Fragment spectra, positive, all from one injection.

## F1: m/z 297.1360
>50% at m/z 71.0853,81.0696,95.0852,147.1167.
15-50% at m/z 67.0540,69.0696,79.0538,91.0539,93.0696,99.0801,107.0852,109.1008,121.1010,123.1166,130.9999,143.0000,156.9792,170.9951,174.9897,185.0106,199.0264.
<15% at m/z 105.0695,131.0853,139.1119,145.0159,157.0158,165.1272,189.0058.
Fragments with one fitting formula: 165.1272 C11H17O+, 147.1167 C11H15+, 139.1119 C9H15O+, 131.0853 C10H11+, 123.1166 C9H15+, 121.1010 C9H13+, 109.1008 C8H13+, 107.0852 C8H11+, 105.0695 C8H9+, 99.0801 C6H11O+, 95.0852 C7H11+, 93.0696 C7H9+, 91.0539 C7H7+, 81.0696 C6H9+, 79.0538 C6H7+, 71.0853 C5H11+, 69.0696 C5H9+, 67.0540 C5H7+. Commonly read as 91.0539 (benzyl or tropylium), though other structures fit. Tentative formulas, best first: C15H22ClN2O2+ 0.21. Elutes at 9.3 min.

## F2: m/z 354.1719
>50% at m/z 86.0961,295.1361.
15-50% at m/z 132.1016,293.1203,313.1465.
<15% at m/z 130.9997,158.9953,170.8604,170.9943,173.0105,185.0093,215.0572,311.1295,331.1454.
Fragments with one fitting formula: 132.1016 C6H14NO2+, 86.0961 C5H12N+. Commonly read as 86.0961 (leucine or isoleucine immonium), though other structures fit. Elutes at 9.4 min.

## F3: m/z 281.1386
>50% at m/z 67.0539 [C5H7+],81.0695 [C6H9+],95.0852 [C7H11+],121.1009 [C9H13+],133.0645 [C9H9O+].
15-50% at m/z 57.0697 [C4H9+],69.0695 [C5H9+],79.0539 [C6H7+],83.0852 [C6H11+],91.0540 [C7H7+],93.0696 [C7H9+],95.0490 [C6H7O+],97.1009 [C7H13+],105.0696 [C8H9+],107.0852 [C8H11+],109.1009 [C8H13+],119.0853 [C9H11+],133.1010 [C10H13+],135.1166 [C10H15+],137.0960 [C9H13O+],147.1165 [C11H15+],151.1116 [C10H15O+],263.2012.
<15% at m/z 71.0489 [C4H7O+],97.0647 [C6H9O+],123.0796 [C8H11O+],149.0955 [C10H13O+],161.1328 [C12H17+].
Likely formula C15H20O5 ([M+H]+, ion C15H21O5+). Elutes at 9.5 min.

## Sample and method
Sample origin: Amycolatopsis japonicum
Mass spectrometer: Orbitrap ID-X
Preparation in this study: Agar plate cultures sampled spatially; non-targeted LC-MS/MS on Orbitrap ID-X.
Genotype: EDDS gene deletion mutant
Setting: agar plate
Title: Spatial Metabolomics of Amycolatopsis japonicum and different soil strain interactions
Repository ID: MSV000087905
